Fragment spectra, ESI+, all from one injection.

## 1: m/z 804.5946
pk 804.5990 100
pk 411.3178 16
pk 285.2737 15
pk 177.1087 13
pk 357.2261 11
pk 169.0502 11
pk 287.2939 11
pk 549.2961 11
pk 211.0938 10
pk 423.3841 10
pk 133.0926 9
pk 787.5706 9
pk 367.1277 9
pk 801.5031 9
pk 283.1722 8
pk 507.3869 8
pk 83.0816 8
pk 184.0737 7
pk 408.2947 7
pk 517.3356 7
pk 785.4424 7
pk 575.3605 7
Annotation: Neutral losses: NH3 to 787.5706. Formula: undetermined. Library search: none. Observed at 7.1 min.

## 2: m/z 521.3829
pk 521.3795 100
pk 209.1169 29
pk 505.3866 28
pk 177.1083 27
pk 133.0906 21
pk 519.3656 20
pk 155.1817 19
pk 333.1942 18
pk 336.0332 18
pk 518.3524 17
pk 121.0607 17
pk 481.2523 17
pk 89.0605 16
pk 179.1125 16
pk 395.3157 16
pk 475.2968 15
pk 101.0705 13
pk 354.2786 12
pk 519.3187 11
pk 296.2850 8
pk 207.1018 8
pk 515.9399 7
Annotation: By mass alone: 101.0705 C4H9N2O+, 89.0605 C4H9O2+. Formula: undetermined. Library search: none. Observed at 8.1 min.

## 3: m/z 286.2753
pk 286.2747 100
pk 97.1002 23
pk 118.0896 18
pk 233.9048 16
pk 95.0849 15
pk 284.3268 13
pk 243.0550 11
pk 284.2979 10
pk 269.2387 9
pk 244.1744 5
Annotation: Ion formula probably C17H36NO2+. Observed at 6.4 min.

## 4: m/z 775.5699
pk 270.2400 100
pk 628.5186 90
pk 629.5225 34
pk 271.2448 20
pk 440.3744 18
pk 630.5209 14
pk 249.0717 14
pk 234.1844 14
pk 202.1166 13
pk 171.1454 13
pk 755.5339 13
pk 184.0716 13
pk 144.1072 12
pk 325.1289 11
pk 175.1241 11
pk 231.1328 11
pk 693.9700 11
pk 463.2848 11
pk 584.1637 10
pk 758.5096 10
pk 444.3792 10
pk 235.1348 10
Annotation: Ion formula probably C42H80NO11+. What was isolated is the M+1 isotope of that ion. Observed at 7.8 min.

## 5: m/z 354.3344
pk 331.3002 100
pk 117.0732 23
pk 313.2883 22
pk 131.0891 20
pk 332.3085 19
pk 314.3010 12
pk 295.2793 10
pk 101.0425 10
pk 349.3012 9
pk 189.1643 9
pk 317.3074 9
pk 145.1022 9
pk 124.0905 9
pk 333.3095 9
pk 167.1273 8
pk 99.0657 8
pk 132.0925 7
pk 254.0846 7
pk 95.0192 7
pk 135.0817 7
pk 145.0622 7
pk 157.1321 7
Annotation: By mass alone: 145.1022 C11H13+, 99.0657 C3H7N4+. Formula: undetermined. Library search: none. Observed at 7.5 min.

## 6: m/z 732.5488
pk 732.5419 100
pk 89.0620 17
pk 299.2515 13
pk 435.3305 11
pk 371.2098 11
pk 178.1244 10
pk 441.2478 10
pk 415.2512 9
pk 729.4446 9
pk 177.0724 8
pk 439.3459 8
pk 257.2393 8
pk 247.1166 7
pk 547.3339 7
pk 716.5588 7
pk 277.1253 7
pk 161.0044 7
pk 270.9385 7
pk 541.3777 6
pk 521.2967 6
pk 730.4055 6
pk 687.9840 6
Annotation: Ion formula probably C36H78NO13+. This scan alone may not settle the call. Observed at 6.5 min.

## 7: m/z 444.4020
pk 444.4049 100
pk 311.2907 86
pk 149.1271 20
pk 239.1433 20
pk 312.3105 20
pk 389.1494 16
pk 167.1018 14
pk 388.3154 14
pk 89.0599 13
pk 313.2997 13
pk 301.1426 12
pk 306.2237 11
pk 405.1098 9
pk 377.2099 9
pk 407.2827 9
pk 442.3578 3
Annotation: Ion formula probably C26H54NO4+. This scan alone may not settle the call. Observed at 6.8 min.

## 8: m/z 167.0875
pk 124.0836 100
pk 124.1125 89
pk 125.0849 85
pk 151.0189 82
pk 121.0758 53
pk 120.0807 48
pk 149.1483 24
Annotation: Formula: undetermined. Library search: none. Observed at 7.7 min.

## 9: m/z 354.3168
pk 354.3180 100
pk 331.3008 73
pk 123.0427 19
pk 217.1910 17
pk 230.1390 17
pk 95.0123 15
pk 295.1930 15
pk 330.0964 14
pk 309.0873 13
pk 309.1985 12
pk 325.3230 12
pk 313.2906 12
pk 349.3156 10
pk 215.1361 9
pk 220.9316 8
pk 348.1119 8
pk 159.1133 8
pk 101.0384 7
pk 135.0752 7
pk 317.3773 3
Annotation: By mass alone: 101.0384 C8H5+, 95.0123 C5H3O2+. Formula: undetermined. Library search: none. Observed at 6.3 min.

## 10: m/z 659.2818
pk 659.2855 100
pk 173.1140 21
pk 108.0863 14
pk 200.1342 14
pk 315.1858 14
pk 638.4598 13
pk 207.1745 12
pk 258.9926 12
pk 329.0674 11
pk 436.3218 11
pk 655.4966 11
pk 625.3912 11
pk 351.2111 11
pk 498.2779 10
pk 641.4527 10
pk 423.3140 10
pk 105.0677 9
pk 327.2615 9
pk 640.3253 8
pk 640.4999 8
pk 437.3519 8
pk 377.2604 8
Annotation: Ion formula probably C37H40N4NaO6+. This ion alone may not settle the call. Observed at 7.4 min.

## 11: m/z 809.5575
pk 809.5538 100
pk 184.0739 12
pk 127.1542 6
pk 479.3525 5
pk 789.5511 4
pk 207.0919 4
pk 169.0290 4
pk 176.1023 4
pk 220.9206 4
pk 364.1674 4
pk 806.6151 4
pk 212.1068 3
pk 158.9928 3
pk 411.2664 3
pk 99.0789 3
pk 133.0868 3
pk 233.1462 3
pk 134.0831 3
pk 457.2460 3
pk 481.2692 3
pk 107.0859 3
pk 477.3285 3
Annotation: Neutral losses: HF to 789.5511. By mass alone: 107.0859 C8H11+. Formula: undetermined. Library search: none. Observed at 7.1 min.

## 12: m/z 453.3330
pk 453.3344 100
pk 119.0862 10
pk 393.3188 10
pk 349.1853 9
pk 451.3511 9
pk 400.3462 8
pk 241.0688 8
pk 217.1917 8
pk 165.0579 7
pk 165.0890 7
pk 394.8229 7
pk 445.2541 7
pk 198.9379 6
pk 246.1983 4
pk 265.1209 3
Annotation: Ion formula probably C30H45O3+. This scan alone may not settle the call. Observed at 7.9 min.

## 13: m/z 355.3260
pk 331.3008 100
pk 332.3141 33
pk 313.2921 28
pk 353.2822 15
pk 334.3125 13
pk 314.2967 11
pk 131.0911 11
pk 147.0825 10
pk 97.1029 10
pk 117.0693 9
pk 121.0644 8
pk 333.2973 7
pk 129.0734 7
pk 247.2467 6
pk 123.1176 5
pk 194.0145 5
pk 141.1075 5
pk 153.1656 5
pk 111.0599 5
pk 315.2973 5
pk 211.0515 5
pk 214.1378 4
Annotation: By mass alone: 123.1176 C9H15+, 117.0693 C9H9+. Formula: undetermined. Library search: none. Observed at 7.4 min.

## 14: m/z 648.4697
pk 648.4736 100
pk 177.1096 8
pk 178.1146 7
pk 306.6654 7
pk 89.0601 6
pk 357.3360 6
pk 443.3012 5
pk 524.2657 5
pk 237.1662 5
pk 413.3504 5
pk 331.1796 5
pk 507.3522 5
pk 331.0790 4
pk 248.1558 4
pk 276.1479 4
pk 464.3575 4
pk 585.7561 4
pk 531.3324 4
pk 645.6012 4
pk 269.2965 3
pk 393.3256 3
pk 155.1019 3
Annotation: Ion formula probably C32H67NNaO10+. This ion alone may not settle the call. Observed at 7.5 min.

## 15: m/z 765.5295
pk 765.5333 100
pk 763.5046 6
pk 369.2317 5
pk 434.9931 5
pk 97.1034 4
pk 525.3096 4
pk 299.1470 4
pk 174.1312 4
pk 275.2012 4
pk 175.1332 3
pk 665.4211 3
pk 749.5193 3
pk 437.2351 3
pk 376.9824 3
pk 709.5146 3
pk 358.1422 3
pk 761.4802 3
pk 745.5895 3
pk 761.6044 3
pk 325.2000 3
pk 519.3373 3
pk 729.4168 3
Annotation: Ion formula probably C38H78NaO13+. This ion alone may not settle the call. Observed at 7.1 min.

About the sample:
Organism or sample type: Homo sapiens
Mass spectrometer: maXis
Preparation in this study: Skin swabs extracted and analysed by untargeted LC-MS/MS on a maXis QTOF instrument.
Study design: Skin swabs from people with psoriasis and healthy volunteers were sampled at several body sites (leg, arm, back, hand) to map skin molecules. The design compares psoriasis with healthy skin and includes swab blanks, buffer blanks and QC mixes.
Material: skin swab
Clinical group: psoriasis
Project: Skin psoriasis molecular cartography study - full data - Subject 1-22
